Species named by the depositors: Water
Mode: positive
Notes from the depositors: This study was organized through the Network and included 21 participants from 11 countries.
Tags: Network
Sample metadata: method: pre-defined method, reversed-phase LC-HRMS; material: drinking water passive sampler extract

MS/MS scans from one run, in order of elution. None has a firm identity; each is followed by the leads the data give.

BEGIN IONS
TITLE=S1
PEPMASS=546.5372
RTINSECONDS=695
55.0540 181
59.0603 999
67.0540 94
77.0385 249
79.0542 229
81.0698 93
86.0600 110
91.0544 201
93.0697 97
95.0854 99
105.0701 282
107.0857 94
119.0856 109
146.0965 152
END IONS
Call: Fragments with one fitting formula: 119.0856 C9H11+, 107.0857 C8H11+, 105.0701 C8H9+, 95.0854 C7H11+, 93.0697 C7H9+, 91.0544 C7H7+, 86.0600 C4H8NO+, 81.0698 C6H9+, 79.0542 C6H7+, 77.0385 C6H5+, 67.0540 C5H7+, 59.0603 C2H7N2+, 55.0540 C4H7+.

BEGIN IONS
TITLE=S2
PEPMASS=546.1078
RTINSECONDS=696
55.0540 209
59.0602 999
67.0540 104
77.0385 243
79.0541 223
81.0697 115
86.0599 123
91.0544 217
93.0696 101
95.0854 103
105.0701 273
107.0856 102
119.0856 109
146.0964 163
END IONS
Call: Fragments with one fitting formula: 119.0856 C9H11+, 107.0856 C8H11+, 105.0701 C8H9+, 95.0854 C7H11+, 93.0696 C7H9+, 91.0544 C7H7+, 86.0599 C4H8NO+, 81.0697 C6H9+, 79.0541 C6H7+, 77.0385 C6H5+, 67.0540 C5H7+, 59.0602 C2H7N2+, 55.0540 C4H7+.

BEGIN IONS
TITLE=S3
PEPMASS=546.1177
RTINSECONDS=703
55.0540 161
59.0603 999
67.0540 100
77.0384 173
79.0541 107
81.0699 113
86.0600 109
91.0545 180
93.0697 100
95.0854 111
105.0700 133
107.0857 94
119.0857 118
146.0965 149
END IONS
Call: Fragments with one fitting formula: 119.0857 C9H11+, 107.0857 C8H11+, 105.0700 C8H9+, 95.0854 C7H11+, 93.0697 C7H9+, 91.0545 C7H7+, 86.0600 C4H8NO+, 81.0699 C6H9+, 79.0541 C6H7+, 77.0384 C6H5+, 67.0540 C5H7+, 59.0603 C2H7N2+, 55.0540 C4H7+.
